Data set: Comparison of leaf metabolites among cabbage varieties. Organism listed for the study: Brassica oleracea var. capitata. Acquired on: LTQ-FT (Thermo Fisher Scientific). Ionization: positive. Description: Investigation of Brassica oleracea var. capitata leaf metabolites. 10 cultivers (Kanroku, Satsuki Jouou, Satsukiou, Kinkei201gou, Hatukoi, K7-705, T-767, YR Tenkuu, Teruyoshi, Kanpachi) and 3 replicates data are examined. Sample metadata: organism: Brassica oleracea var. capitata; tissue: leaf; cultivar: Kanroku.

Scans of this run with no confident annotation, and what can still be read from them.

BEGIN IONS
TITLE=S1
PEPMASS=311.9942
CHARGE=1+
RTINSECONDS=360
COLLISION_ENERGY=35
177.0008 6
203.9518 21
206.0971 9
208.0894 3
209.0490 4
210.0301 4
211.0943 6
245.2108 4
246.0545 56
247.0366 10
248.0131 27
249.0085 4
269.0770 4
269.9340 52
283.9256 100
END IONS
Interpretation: Likely inorganic or metal-containing ion. This scan alone may not settle the call.

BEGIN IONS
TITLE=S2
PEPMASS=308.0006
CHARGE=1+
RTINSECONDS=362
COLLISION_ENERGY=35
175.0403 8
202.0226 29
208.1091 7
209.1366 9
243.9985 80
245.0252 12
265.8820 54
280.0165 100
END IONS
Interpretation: Likely inorganic or metal-containing ion. This scan alone may not settle the call.

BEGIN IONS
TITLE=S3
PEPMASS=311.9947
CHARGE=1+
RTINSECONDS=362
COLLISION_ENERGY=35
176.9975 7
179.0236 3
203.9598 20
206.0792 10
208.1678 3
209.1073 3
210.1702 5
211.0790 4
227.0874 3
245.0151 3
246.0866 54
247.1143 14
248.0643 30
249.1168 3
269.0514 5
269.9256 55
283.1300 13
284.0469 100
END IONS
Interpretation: Likely inorganic or metal-containing ion. This scan alone may not settle the call.

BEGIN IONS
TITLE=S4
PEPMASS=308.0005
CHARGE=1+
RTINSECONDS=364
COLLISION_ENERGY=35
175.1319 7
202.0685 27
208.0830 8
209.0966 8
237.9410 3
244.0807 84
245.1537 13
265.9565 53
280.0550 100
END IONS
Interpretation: Likely inorganic or metal-containing ion. This scan alone may not settle the call.

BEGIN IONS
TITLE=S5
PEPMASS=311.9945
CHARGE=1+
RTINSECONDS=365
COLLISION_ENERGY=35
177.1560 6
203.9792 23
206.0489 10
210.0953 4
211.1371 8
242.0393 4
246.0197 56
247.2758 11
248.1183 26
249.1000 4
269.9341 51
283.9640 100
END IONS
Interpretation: Likely inorganic or metal-containing ion. This scan alone may not settle the call.

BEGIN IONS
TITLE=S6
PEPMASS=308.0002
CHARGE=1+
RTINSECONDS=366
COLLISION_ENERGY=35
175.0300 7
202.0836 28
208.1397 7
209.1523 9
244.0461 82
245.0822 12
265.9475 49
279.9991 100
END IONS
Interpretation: Likely inorganic or metal-containing ion. This scan alone may not settle the call.

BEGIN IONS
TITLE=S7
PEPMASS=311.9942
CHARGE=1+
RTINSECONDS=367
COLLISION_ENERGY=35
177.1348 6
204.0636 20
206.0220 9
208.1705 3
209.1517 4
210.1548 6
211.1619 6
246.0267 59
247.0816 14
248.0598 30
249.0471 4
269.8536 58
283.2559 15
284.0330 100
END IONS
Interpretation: Likely inorganic or metal-containing ion. This scan alone may not settle the call.

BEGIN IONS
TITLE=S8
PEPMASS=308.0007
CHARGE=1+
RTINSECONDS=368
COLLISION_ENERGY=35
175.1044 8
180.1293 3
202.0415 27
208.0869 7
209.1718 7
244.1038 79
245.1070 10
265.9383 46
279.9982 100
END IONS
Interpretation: Likely inorganic or metal-containing ion. This scan alone may not settle the call.

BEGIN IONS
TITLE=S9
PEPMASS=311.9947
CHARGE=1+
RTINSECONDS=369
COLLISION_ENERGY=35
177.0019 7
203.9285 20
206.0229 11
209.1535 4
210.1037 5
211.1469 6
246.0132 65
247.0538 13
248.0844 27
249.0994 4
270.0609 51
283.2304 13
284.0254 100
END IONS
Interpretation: Likely inorganic or metal-containing ion. This scan alone may not settle the call.

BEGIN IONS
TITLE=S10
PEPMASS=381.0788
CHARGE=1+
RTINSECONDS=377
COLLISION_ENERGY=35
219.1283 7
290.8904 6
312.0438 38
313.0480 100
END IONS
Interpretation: Likely inorganic or metal-containing ion. This scan alone may not settle the call.

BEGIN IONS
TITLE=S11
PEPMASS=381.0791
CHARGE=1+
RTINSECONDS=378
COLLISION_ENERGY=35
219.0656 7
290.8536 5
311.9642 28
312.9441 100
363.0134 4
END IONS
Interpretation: Likely inorganic or metal-containing ion.

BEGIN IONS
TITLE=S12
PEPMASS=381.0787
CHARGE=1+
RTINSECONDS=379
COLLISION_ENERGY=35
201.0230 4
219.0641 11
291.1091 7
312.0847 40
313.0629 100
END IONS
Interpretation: Likely inorganic or metal-containing ion. This scan alone may not settle the call.

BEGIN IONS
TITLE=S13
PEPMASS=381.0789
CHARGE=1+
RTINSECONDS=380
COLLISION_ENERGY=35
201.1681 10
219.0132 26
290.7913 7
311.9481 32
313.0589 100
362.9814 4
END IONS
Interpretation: Likely inorganic or metal-containing ion. This scan alone may not settle the call.

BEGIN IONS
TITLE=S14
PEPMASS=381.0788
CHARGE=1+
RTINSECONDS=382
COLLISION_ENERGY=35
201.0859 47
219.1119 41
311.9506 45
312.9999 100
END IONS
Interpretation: Likely inorganic or metal-containing ion. This scan alone may not settle the call.

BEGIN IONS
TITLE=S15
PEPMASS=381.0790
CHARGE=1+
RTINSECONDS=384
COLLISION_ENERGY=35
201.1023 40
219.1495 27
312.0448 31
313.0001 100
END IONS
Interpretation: Likely inorganic or metal-containing ion. This scan alone may not settle the call.
